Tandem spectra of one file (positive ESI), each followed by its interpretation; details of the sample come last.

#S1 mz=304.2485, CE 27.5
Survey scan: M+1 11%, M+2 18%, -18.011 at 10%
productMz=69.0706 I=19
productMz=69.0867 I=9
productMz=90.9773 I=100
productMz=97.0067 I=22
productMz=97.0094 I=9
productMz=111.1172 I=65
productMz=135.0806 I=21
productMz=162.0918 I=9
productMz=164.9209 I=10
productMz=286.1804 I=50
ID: Composition C16H34NO4+; not identified further. A better scan would help confirm this. Elutes at 114 s.

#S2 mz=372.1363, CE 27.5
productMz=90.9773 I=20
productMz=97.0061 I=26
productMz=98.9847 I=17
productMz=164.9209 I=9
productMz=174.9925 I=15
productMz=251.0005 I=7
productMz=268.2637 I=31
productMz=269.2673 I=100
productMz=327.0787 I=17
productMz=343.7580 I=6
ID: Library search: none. No formula scored well. The spectrum may be mixed. Elutes at 114 s.

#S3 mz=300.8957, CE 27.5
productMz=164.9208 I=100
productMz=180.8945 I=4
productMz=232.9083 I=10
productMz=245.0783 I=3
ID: Reads as inorganic or metal-containing ion. (p = 0.80) The spectrum may be mixed. Elutes at 115 s.

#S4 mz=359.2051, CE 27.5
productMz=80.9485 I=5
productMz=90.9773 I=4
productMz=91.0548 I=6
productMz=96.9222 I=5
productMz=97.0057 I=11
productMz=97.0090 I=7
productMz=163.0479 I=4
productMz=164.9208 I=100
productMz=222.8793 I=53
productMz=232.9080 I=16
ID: Best ion formula, uncertain: C21H28NO4+. What was isolated is the M+1 isotope of that ion. The spectrum may be mixed. Elutes at 115 s.

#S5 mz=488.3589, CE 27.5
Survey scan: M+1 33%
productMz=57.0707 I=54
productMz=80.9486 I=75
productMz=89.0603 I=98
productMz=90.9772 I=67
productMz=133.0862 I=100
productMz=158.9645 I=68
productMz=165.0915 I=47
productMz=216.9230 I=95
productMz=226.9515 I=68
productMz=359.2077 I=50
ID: Likely CC(C)(C)CC(C)(C)c1ccc(OCCOCCOCCOCCOCCOCCO)cc1 (C26H46O7, [M+NH4]+). Much of the strong signal is not assigned to this ion. Elutes at 115 s.

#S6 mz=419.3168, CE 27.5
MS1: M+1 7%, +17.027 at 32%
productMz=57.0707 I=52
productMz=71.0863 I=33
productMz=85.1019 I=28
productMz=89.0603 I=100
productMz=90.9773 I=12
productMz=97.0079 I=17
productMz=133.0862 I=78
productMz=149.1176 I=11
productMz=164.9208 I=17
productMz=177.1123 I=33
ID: Reads as multiply charged ion. Another ion of the same compound would help confirm this. (p = 0.90). Elutes at 115 s.

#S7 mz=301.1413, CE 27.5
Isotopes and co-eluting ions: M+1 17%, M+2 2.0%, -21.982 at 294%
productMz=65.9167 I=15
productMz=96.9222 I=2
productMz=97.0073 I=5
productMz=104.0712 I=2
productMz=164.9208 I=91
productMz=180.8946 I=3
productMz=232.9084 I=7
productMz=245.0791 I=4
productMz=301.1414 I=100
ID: Composition C16H22NaO4+; not identified further. Another ion of the same compound would help confirm this. Elutes at 116 s.

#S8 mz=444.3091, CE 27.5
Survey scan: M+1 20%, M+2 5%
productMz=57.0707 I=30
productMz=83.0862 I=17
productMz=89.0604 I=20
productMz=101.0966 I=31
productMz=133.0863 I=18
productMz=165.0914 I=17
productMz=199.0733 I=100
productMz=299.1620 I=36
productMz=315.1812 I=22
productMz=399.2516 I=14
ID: Best ion formula, uncertain: C20H47NO7P+. A better scan would help confirm this. (p = 0.86). Elutes at 116 s.
Annotated peaks: 399.2516 C18H40O7P+ (C2H7N lost) | 299.1620 C12H28O6P+ | 199.0733 C6H16O5P+ | 165.0914 C10H13O2+ | 133.0863 C6H13O3+ | 101.0966 C6H13O+ | 89.0604 C4H9O2+ | 83.0862 C6H11+ | 57.0707 C4H9+

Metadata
Organism or sample type: Homo sapiens
Instrument: Thermo Q Exactive Orbitrap
Extract: ACN phase
Strain: TERT-hWA
Material: Adipocyte spheroids
Time: day 6
Treatment: adipogenic differentiation cocktail
Method: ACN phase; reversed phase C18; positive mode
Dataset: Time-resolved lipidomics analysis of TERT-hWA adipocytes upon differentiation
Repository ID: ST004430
